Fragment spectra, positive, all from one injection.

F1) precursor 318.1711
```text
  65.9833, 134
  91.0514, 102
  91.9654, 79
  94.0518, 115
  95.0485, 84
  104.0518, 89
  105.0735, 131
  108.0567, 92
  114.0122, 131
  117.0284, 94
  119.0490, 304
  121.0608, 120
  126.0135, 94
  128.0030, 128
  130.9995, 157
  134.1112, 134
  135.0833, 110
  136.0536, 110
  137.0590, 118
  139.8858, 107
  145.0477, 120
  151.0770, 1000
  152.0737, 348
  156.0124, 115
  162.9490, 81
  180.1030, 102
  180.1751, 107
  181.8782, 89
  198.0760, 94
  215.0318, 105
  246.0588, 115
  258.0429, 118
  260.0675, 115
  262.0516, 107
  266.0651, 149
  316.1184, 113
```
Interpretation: Ion formula probably C18H24NO4+. Much of the strong signal is not assigned to this ion. Observed at 185 s.

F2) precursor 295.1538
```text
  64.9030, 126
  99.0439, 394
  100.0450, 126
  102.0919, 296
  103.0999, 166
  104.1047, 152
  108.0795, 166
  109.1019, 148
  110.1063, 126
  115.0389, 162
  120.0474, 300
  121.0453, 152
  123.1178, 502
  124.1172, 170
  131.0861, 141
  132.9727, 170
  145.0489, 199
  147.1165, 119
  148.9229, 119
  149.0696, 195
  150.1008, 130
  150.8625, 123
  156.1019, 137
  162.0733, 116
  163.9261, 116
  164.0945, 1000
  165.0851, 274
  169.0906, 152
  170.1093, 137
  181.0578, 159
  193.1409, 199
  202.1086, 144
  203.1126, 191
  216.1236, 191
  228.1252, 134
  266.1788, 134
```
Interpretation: Likely alosetron, Cc1[nH]cnc1CN1CCc2c(c3ccccc3n2C)C1=O or a close isomer (C17H18N4O, [M+H]+). A better scan would help confirm this. Observed at 190 s.
Peak formulas, by exact mass: 150.1008: C8H12N3+; 149.0696: C8H9N2O+; 147.1165: C11H15+; 145.0489: C7H5N4+; 131.0861: C10H11+; 123.1178: C9H15+; 109.1019: C8H13+; 108.0795: C7H10N+; 102.0919: C5H12NO+
Ranked candidates for C17H18N4O [M+H]+: alosetron, Cc1[nH]cnc1CN1CCc2c(c3ccccc3n2C)C1=O 36%; none of these 64%

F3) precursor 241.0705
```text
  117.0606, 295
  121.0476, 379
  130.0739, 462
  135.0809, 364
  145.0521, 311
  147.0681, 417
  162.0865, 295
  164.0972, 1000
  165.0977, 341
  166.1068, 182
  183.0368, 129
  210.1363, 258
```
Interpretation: Ion formula probably C10H10N4NaO2+. Another ion of the same compound would help confirm this. Much of the strong signal is not assigned to this ion. Observed at 199 s.

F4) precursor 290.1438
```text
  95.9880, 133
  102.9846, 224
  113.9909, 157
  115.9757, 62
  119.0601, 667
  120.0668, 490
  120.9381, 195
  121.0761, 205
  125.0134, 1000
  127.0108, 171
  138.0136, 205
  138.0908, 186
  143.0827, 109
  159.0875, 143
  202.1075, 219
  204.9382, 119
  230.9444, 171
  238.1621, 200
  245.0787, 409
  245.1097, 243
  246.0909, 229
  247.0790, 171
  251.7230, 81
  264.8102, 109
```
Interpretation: Likely Chloropyramine, CN(C)CCN(Cc1ccc(Cl)cc1)c1ccccn1 (C16H20ClN3, [M+H]+). Much of the strong signal is not assigned to this ion. Observed at 228 s.

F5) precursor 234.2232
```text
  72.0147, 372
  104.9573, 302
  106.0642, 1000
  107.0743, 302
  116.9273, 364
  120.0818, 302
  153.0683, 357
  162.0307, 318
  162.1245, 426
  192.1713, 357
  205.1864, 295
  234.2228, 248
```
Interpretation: Ion formula probably C16H28N+. Much of the strong signal is not assigned to this ion. Observed at 284 s.

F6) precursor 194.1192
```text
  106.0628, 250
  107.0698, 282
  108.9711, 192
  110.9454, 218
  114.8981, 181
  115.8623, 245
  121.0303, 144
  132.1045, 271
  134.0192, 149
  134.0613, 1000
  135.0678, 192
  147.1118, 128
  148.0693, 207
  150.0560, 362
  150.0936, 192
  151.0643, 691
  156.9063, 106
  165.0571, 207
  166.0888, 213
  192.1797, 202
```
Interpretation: Tentatively Ethyl 4-(dimethylamino)benzoate, CCOC(=O)c1ccc(N(C)C)cc1 (C11H15NO2, [M+H]+). Much of the strong signal is not assigned to this ion. Observed at 305 s.

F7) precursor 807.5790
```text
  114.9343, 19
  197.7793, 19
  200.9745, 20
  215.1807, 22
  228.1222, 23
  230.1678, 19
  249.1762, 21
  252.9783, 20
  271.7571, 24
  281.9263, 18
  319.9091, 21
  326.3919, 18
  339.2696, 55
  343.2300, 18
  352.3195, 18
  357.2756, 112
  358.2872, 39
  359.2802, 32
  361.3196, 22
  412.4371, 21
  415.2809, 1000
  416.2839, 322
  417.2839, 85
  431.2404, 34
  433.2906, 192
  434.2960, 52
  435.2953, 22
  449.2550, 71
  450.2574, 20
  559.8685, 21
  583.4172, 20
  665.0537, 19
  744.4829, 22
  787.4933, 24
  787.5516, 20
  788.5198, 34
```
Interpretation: Ion formula C48H80NaO8+; adduct and structure open. A better scan would help confirm this. Observed at 318 s.
Peak formulas, by exact mass: 339.2696: C24H35O+

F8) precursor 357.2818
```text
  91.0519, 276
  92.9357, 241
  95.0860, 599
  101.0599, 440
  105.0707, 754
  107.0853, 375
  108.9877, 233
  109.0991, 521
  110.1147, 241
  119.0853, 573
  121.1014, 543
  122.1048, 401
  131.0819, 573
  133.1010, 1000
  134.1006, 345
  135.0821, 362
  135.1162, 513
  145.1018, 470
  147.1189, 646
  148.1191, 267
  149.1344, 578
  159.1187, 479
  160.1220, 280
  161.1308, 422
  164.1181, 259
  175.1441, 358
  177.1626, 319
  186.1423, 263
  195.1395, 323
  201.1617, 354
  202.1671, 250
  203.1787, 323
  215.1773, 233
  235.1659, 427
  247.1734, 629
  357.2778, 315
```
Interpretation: Ion formula probably C24H37O2+. Observed at 320 s.
Peak formulas, by exact mass: 357.2778: C24H37O2+ precursor; 235.1659: C15H23O2+; 215.1773: C16H23+; 203.1787: C15H23+; 201.1617: C15H21+; 195.1395: C12H19O2+; 177.1626: C13H21+; 161.1308: C12H17+; 145.1018: C11H13+; 135.1162: C10H15+; 133.1010: C10H13+; 121.1014: C9H13+; 119.0853: C9H11+; 109.0991: C8H13+; 107.0853: C8H11+; 105.0707: C8H9+; 101.0599: C5H9O2+; 95.0860: C7H11+

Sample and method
Instrument: maXis
Extract: methanol
Run type: standard
Dose: 10 µM
Study: NIH Pharmacologically Active Library
